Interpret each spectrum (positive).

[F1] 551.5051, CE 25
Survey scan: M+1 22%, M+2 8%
81.071 11 C6H9+
83.086 10 C6H11+
85.066 1 C5H9O+
85.102 11 C6H13+
95.086 17 C7H11+
97.102 6 C7H13+
99.118 1
109.102 11 C8H13+
111.118 2 C8H15+
123.118 6 C9H15+
125.133 2 C9H17+
137.133 3 C10H17+
137.870 1
137.883 1
151.149 1 C11H19+
165.165 1 C12H21+
221.227 2
226.934 1
239.238 14 C16H31O+
257.249 1 C16H33O2+
439.208 1
495.266 1
551.505 100 C35H67O4+ precursor
Result: Composition C35H67O4+; not identified further. Class: Glycerolipids. Confidence 1.00. Elutes at 16.8 min.

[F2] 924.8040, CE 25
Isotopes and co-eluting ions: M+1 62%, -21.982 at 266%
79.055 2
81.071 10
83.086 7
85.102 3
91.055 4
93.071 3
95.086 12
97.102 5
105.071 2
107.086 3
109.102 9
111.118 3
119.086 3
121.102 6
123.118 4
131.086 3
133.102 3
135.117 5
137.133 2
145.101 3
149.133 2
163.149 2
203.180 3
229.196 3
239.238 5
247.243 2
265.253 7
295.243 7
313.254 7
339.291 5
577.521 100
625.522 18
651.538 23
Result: Composition C59H106NO6+; not identified further. Elutes at 16.8 min.

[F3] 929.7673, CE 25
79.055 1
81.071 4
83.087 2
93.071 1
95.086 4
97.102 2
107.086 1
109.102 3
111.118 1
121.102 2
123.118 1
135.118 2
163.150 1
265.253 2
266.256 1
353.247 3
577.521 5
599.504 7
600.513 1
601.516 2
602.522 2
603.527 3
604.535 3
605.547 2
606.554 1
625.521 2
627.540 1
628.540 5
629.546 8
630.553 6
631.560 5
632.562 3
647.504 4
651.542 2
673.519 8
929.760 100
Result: Small ions: 163.150 C12H19+, 135.118 C10H15+, 123.118 C9H15+, 121.102 C9H13+, 111.118 C8H15+, 109.102 C8H13+, 107.086 C8H11+, 97.102 C7H13+, 95.086 C7H11+, 93.071 C7H9+, 83.087 C6H11+, 81.071 C6H9+, 79.055 C6H7+. The spectrum may be mixed. Elutes at 16.8 min.

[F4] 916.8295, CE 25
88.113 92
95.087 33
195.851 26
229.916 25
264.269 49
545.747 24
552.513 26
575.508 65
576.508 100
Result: Ion formula probably C58H108NO6+. The selected precursor is its M+2 isotope peak. Elutes at 16.8 min.

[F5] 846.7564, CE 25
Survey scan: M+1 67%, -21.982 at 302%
79.055 5 C6H7+
81.071 8 C6H9+
83.087 7 C6H11+
85.102 7 C6H13+
93.071 8 C7H9+
95.087 11 C7H11+
97.102 6 C7H13+
107.087 5 C8H11+
109.102 8 C8H13+
121.102 6 C9H13+
123.118 4 C9H15+
131.087 2
135.082 4
135.118 6 C10H15+
137.097 3
137.133 3
149.097 8 C10H13O+
149.133 9 C11H17+
159.118 3
191.180 8 C14H23+
215.181 14 C16H23+
233.191 73 C16H25O+
239.238 6
261.223 5 C18H29O+
313.276 11 C19H37O3+
341.307 8 C21H41O3+
367.285 5
395.318 3
545.459 7 C35H61O4+
547.475 4 C35H63O4+
549.493 10 C35H65O4+
551.505 13
573.490 19
575.507 13 C37H67O4+
579.537 100 C37H71O4+
601.523 3
Result: Ion formula probably C53H100NO6+. Elutes at 16.8 min.

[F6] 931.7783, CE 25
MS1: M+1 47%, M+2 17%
81.071 1 C6H9+
83.086 1 C6H11+
95.086 1 C7H11+
97.102 1 C7H13+
109.102 1 C8H13+
135.117 1 C10H15+
232.931 1
265.253 1 C16H34NaO+
575.505 1 C35H68NaO4+
601.520 1 C37H70NaO4+
603.538 3
621.488 1 C39H66NaO4+
623.506 1
625.520 4 C39H70NaO4+
627.537 4
629.556 1 C41H73O4+
649.519 9
651.532 2
931.775 100 C59H104NaO6+ precursor
Result: Composition C59H104NaO6+; not identified further. Class: Glycerolipids. Confidence 0.93. Elutes at 16.9 min.

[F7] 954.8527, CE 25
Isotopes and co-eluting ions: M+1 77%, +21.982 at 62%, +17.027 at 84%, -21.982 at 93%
79.056 19 C6H7+
81.071 64 C6H9+
83.086 36 C6H11+
84.090 20
93.071 32 C7H9+
95.087 62 C7H11+
96.923 51
97.102 22 C7H13+
109.102 33 C8H13+
121.102 42 C9H13+
122.082 25
123.118 38 C9H15+
135.118 26 C10H15+
289.255 21 C20H33O+
321.022 19
517.628 19
602.523 33
603.530 35
626.523 31
627.529 35 C40H69NO4+•
628.541 29
629.542 33 C40H71NO4+•
630.554 55
631.559 48 C40H73NO4+•
654.551 76 C42H72NO4+
655.562 100
656.578 43 C43H76O4+•
657.571 34
886.784 25 C60H102O4+•
Result: Composition C61H112NO6+; not identified further. Confidence 0.96. Elutes at 16.9 min.

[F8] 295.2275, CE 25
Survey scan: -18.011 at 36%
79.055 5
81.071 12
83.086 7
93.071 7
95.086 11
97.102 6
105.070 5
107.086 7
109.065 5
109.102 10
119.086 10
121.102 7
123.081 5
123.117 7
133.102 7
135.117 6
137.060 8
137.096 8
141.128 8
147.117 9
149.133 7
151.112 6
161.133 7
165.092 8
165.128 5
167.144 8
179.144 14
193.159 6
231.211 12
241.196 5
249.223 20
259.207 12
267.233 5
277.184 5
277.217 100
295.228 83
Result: Likely formula C18H30O3 ([M+H]+, ion C18H31O3+). Elutes at 16.9 min.

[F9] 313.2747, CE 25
81.071 21 C6H9+
83.087 16 C6H11+
85.066 5 C5H9O+
85.102 9 C6H13+
95.086 26 C7H11+
97.102 16 C7H13+
109.102 19 C8H13+
111.118 10 C8H15+
113.097 5 C7H13O+
121.102 7 C9H13+ (C10H24O3 lost)
123.118 12 C9H15+ (C10H22O3 lost)
125.134 5 C9H17+ (C10H20O3 lost)
127.112 4 C8H15O+ (C11H22O2 lost)
133.102 5 C10H13+ (C9H24O3 lost)
135.118 6 C10H15+ (C9H22O3 lost)
137.133 7 C10H17+ (C9H20O3 lost)
139.113 4 C9H15O+ (C10H22O2 lost)
141.128 6 C9H17O+ (C10H20O2 lost)
147.117 5 C11H15+ (C8H22O3 lost)
151.149 4 C11H19+ (C8H18O3 lost)
161.133 6 C12H17+ (C7H20O3 lost)
165.128 4 C11H17O+ (C8H20O2 lost)
179.144 5
207.211 6
217.196 15 C16H25+ (C3H12O3 lost)
225.222 7
235.207 12 C16H27O+ (C3H10O2 lost)
245.226 5
253.218 8 C16H29O2+ (C3H8O lost)
257.249 6 C16H33O2+ (C3H4O lost)
263.237 5
271.228 53
277.217 9
295.228 14
299.258 4
313.275 100 C19H37O3+ precursor
Result: Composition C19H37O3+; not identified further. Confidence 0.99. Elutes at 16.9 min.

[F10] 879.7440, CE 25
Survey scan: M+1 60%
81.071 1 C6H9+
83.086 1 C6H11+
95.086 1 C7H11+
109.102 1 C8H13+
123.118 1 C9H15+
219.925 1
573.492 1
575.507 3
577.519 3 C35H70NaO4+
578.526 1
580.539 1
597.487 5
599.504 4 C37H68NaO4+
601.521 4 C37H70NaO4+
606.555 1
623.503 6
879.744 100 C55H100NaO6+ precursor
Result: Composition C55H100NaO6+; not identified further. Class: Glycerolipids. Confidence 0.99. Elutes at 16.9 min.

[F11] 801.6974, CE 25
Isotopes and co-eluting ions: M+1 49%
81.071 1 C6H9+
83.086 1 C6H11+
85.102 1 C6H13+
89.075 4
89.082 1
95.086 1 C7H11+
109.102 1 C8H13+
123.118 1 C9H15+
211.207 1 C14H27O+
239.239 1 C16H31O+
523.474 10
545.456 11
551.506 5
573.488 6 C35H66NaO4+
801.697 100 C49H94NaO6+ precursor
Result: Composition C49H94NaO6+; not identified further. Confidence 0.98. Elutes at 16.9 min.

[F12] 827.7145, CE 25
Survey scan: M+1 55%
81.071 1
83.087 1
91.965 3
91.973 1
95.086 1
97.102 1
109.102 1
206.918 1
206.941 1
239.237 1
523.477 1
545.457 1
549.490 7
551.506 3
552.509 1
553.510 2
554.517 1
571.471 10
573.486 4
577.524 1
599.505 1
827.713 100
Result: Composition C51H96NaO6+; not identified further. Elutes at 16.9 min.

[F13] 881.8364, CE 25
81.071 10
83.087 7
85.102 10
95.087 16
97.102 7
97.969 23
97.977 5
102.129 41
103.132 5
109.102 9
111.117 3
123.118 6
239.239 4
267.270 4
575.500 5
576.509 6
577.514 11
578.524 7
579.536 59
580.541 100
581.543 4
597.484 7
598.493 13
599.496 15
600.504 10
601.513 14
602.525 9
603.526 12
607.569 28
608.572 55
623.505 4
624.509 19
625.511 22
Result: Ion formula probably C55H110NO6+. The selected precursor is its M+1 isotope peak. The spectrum may be mixed. Elutes at 16.9 min.

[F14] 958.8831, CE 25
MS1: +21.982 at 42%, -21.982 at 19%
81.071 2
85.102 7 C6H13+
88.113 7
102.129 100
604.543 2
626.521 5
654.559 4
675.535 4
676.539 10
678.558 2
Result: Ion formula probably C61H116NO6+. Confidence 0.83. Elutes at 16.9 min.

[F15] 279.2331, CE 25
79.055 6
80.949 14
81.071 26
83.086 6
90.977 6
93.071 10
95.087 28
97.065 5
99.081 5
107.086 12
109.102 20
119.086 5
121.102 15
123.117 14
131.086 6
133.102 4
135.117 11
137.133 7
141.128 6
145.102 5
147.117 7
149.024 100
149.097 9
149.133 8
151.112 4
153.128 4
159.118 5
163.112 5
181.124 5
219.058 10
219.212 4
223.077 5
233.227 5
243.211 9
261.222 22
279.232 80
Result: Composition C18H31O2+; not identified further. The spectrum may be mixed. Elutes at 16.9 min.

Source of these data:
Organism: Mus musculus
Acquired on: Thermo Q Exactive Plus Orbitrap
Treatment: high-fat diet
Time: 16 weeks
Genotype: wild type
Material: liver
Method: positive mode, reversed phase C18
Run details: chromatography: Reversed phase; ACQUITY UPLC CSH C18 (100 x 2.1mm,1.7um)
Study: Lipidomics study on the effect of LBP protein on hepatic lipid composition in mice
